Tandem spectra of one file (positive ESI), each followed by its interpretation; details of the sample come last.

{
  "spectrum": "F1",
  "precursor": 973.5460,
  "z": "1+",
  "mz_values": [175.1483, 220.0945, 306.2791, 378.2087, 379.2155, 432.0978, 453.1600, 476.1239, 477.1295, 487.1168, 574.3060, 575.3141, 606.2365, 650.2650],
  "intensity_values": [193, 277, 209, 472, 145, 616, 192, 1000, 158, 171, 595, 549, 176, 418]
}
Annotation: Unknown. Eluted at 436 s.

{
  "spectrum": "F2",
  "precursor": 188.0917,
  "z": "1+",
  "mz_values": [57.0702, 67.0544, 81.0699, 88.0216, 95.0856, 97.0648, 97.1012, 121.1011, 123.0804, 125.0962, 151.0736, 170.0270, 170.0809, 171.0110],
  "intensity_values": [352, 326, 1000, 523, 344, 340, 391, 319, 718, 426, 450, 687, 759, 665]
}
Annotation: Precursor loses H2O to 170.0809. Ion formula probably C8H14NO4+. Eluted at 112 s.

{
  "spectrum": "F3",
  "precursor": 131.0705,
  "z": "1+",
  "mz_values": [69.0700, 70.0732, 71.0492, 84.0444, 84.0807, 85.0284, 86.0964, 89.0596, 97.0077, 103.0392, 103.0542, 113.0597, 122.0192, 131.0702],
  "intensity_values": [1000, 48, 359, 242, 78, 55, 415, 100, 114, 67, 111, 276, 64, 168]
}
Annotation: Precursor loses H2O to 113.0597, C2H2O to 89.0596, C2H4O2 to 71.0492. By mass alone: 113.0597 C6H9O2+, 89.0596 C4H9O2+, 84.0444 C4H6NO+, 71.0492 C4H7O+, 69.0700 C5H9+. Eluted at 119 s.

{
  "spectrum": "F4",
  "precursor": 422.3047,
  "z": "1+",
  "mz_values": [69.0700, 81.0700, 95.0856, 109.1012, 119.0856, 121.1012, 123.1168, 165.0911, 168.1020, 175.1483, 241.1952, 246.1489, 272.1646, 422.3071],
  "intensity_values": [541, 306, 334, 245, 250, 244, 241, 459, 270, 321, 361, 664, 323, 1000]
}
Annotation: Ion formula probably C28H40NO2+. Eluted at 493 s.

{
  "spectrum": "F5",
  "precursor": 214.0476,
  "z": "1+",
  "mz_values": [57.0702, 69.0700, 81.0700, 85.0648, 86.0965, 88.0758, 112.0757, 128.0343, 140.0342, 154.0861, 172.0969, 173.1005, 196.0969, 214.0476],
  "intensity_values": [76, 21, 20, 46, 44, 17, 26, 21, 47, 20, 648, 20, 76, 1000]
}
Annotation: By mass alone: 140.0342 C6H6NO3+, 57.0702 C4H9+. Eluted at 244 s.

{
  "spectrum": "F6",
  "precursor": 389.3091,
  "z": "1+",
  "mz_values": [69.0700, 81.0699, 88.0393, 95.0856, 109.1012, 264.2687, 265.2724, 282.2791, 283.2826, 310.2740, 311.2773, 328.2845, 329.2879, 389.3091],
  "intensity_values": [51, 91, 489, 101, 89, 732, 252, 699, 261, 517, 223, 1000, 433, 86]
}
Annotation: By mass alone: 109.1012 C8H13+, 95.0856 C7H11+, 88.0393 C3H6NO2+, 81.0699 C6H9+, 69.0700 C5H9+. Eluted at 338 s.

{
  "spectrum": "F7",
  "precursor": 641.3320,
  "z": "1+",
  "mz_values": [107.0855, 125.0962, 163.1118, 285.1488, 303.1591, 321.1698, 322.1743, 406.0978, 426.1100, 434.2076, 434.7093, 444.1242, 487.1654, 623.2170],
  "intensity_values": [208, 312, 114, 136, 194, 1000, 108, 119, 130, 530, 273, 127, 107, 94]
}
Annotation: Composition C36H49O10+; not identified further. A better scan would help confirm this. Eluted at 272 s.

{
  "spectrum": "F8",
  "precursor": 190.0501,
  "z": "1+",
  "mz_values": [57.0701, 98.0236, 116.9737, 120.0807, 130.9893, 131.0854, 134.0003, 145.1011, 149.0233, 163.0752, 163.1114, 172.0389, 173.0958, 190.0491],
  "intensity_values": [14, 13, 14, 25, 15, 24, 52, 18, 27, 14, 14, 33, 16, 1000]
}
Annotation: Precursor loses H2O to 172.0389. Composition C10H8NO3+; not identified further. A better scan would help confirm this. Eluted at 180 s.

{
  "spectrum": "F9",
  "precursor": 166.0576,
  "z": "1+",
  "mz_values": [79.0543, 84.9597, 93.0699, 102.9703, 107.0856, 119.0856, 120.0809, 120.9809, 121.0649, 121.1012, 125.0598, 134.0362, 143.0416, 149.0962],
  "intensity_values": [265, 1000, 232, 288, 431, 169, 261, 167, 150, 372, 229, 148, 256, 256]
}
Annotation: By mass alone: 120.0809 C8H10N+, 93.0699 C7H9+. Eluted at 150 s.

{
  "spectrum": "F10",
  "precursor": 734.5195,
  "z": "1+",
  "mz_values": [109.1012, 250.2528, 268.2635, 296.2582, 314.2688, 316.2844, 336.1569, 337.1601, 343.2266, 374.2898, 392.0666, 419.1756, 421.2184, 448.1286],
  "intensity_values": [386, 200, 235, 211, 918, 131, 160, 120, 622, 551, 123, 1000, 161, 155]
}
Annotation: By mass alone: 109.1012 C8H13+. Eluted at 334 s.

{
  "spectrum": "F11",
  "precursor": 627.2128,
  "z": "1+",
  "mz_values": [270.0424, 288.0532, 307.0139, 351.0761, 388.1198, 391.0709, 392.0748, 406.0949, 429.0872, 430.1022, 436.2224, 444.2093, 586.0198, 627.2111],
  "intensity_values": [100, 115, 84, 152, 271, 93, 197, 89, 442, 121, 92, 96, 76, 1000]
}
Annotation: No annotation. Eluted at 277 s.

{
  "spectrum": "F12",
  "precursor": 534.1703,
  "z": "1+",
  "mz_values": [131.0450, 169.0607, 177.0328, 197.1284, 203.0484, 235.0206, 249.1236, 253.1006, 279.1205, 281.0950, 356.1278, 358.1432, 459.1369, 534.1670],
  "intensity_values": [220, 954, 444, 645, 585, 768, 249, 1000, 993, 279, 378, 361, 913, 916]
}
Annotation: By mass alone: 169.0607 C7H9N2O3+. Candidate ion formulas, none certain: C28H28N3O6S+ (score 0.10, explains 97%). Eluted at 162 s.

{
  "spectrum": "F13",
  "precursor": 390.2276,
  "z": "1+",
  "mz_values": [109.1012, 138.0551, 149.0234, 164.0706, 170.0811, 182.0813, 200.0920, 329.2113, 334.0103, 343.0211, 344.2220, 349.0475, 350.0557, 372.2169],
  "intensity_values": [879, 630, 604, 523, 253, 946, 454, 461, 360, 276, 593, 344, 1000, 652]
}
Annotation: Precursor loses H2O to 372.2169, CH2O2 to 344.2220. Composition C22H32NO5+; not identified further. Eluted at 336 s.

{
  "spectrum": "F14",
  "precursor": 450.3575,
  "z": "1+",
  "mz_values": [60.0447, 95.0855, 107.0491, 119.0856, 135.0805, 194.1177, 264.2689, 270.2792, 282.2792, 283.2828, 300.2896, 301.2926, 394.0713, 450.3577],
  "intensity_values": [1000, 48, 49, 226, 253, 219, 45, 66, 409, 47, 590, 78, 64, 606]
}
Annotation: By mass alone: 135.0805 C9H11O+, 119.0856 C9H11+, 60.0447 C2H6NO+. Candidate ion formulas, none certain: C27H48NO4+ (score 0.86, explains 89%). Eluted at 409 s.

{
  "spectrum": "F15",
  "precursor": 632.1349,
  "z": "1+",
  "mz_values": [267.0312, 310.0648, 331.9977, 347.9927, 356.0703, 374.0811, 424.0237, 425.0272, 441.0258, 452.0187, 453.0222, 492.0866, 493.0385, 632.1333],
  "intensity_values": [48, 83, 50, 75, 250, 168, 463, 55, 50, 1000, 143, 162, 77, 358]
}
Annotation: Candidate ion formulas, none certain: C20H31N3O18P+ (score 0.10, explains 97%). Eluted at 271 s.

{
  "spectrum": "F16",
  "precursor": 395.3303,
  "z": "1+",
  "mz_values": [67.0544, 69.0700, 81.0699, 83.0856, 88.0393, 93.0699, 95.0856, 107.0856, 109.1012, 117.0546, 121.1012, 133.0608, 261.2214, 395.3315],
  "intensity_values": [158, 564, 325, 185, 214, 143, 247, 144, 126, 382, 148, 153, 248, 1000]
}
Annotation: Main product ions: 261.2214 C18H29O+, 81.0699 C6H9+, 69.0700 C5H9+. Ion formula probably C28H43O+. Eluted at 403 s.
Structure candidates, most likely first: 25-hydroxyvitamin D2, C=C1CCC(O)CC1=CC=C1CCCC2(C)C1CCC2C(C)C=CC(C)C(C)(C)O as [M+H-H2O]+: 0.30; C=C1CCC(C)CC1=CC=C1CCCC2(C)C1CCC2C(C)C=CC(O)C1CC1 as [M+H]+: 0.08; C=C(C=CC(C)C1CCC2C3=C(CCC21C)C1(C)CCC(O)CC1=CC3)C(C)C as [M+H]+: 0.08; C=C1CCC(O)=CC1=CC=C1CCCC2(C)C1CCC2C(C)C=CC(C)C(C)C as [M+H]+: 0.08; C=C1CCC(C(C)=O)CC1=CC=C1CCCC2(C)C1CCC2C(C)C=CC(C)C as [M+H]+: 0.07; other: 0.39

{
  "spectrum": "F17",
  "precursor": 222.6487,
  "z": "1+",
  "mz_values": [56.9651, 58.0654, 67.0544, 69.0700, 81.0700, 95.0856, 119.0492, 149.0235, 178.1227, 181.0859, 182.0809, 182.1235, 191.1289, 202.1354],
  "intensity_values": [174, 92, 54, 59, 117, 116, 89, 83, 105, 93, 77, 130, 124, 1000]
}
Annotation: Unassigned. Eluted at 430 s.

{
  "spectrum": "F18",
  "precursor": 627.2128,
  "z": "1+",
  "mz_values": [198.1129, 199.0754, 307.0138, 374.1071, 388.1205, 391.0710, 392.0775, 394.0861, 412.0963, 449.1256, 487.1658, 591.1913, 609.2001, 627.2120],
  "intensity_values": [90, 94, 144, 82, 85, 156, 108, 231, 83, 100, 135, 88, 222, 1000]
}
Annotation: Precursor loses 2 H2O to 591.1913. Candidate ion formulas, none certain: C38H31N2O7+ (score 0.72, explains 96%). If right, neutral C38H30N2O7, [M+H]+. Eluted at 256 s.

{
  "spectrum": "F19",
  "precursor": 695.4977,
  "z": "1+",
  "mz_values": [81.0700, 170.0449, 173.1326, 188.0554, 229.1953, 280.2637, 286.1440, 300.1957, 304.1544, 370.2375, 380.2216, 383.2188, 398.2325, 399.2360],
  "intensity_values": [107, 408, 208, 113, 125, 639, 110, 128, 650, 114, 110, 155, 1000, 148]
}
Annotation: By mass alone: 173.1326 C13H17+, 170.0449 C7H8NO4+, 81.0700 C6H9+. Eluted at 349 s.

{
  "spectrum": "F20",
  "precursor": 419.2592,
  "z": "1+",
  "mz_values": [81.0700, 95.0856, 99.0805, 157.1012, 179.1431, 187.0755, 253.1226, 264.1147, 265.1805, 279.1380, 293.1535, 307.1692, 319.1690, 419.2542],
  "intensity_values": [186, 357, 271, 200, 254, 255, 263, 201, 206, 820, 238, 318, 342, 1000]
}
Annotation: By mass alone: 157.1012 C12H13+, 99.0805 C6H11O+, 95.0856 C7H11+, 81.0700 C6H9+. Candidate ion formulas, none certain: C28H35O3+ (score 0.80, explains 96%). Eluted at 370 s.

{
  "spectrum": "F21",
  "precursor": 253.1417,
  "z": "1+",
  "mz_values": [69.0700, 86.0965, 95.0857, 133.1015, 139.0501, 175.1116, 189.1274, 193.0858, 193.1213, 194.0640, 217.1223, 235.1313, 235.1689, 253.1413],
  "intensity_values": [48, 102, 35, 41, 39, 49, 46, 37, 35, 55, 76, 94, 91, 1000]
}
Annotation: Precursor loses H2O to 235.1313, C2H4O2 to 193.1213. By mass alone: 95.0857 C7H11+, 86.0965 C5H12N+, 69.0700 C5H9+. Eluted at 220 s.

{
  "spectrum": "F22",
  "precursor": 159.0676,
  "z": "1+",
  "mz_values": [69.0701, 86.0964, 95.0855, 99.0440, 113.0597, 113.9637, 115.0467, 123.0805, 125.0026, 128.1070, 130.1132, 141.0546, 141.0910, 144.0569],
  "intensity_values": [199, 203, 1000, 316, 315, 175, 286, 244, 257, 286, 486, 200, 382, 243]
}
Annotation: By mass alone: 95.0855 C7H11+, 69.0701 C5H9+. Eluted at 151 s.

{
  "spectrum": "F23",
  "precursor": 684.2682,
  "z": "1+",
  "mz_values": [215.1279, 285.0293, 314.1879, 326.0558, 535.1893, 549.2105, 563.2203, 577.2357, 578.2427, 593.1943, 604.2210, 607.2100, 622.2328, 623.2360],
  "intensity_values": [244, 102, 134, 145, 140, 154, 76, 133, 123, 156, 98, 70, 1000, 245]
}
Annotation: Candidate ion formulas, none certain: C39H39N3NaO7+ (score 0.16, explains 93%). Eluted at 318 s.

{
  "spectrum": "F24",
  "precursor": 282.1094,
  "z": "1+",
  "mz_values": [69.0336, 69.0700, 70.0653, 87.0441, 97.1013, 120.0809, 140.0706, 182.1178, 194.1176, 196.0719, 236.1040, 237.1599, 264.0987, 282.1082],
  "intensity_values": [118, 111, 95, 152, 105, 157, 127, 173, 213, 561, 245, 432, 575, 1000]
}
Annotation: Precursor loses H2O to 264.0987, CH2O2 to 236.1040. Ion formula probably C12H16N3O5+. A better scan would help confirm this. Eluted at 156 s.

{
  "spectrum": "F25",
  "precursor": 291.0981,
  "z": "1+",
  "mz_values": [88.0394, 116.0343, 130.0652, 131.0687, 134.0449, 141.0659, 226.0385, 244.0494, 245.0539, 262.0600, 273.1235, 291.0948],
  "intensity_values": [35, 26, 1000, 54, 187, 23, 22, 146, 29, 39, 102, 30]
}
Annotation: Peaks explained: 134.0449 C4H8NO4+, 130.0652 C9H8N+. Likely Indole-3-acetyl-L-aspartic acid, O=C(O)CC(NC(=O)Cc1c[nH]c2ccccc12)C(=O)O (C14H14N2O5, [M+H]+). Class: Carboxylic acids and derivatives. Eluted at 156 s.
Structure candidates for C14H14N2O5 [M+H]+, most likely first: Indole-3-acetyl-L-aspartic acid, O=C(O)CC(NC(=O)Cc1c[nH]c2ccccc12)C(=O)O: 0.78; 3-amino-4-[2-(1H-indol-2-yl)acetyl]oxy-4-oxobutanoic acid, NC(CC(=O)O)C(=O)OC(=O)Cc1cc2ccccc2[nH]1: 0.03; other: 0.19

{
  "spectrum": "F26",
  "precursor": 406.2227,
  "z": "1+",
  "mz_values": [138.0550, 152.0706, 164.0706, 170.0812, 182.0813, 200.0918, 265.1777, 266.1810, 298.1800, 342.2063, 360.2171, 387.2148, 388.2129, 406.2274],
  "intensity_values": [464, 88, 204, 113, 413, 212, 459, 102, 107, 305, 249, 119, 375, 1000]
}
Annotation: Precursor loses H2O to 388.2129, CH2O2 to 360.2171, CH2O2 + H2O to 342.2063. By mass alone: 170.0812 C8H12NO3+, 152.0706 C8H10NO2+, 138.0550 C7H8NO2+. Eluted at 220 s.

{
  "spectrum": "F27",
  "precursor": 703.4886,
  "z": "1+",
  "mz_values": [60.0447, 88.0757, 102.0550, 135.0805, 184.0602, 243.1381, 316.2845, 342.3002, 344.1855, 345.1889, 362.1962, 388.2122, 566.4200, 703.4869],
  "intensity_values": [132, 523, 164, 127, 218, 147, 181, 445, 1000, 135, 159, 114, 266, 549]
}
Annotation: By mass alone: 135.0805 C9H11O+, 102.0550 C4H8NO2+, 88.0757 C4H10NO+, 60.0447 C2H6NO+. Candidate ion formulas, none certain: C40H67N2O8+ (score 0.52, explains 93%). Eluted at 447 s.

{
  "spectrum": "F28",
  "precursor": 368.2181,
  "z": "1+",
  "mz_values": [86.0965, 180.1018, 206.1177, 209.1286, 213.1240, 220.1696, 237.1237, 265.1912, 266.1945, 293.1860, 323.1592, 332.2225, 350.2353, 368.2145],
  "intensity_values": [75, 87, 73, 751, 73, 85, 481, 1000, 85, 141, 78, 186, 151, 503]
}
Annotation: Precursor loses C2H5NO2 to 293.1860. By mass alone: 86.0965 C5H12N+. Candidate ion formulas, none certain: C18H30N3O5+ (score 0.39, explains 79%). Eluted at 249 s.

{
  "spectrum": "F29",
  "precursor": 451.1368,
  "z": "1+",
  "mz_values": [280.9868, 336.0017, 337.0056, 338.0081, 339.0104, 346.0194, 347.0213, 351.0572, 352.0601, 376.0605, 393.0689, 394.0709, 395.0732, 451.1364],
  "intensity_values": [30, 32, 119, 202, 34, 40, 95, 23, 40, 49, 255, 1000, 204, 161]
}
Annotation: Ion formula probably C23H24NaO8+. Another ion of the same compound would help confirm this. Much of the strong signal is not assigned to this ion. Eluted at 330 s.

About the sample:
Species: Alternaria
Instrument: Q Exactive
Study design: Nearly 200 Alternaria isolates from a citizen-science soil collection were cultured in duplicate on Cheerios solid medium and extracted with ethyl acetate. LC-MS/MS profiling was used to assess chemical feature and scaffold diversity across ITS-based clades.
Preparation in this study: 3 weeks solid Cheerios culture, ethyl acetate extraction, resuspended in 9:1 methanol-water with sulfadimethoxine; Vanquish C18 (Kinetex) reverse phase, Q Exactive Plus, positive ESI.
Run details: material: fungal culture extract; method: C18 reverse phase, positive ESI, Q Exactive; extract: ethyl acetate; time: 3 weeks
Project: Chemical and Genetic Fungal Diversity
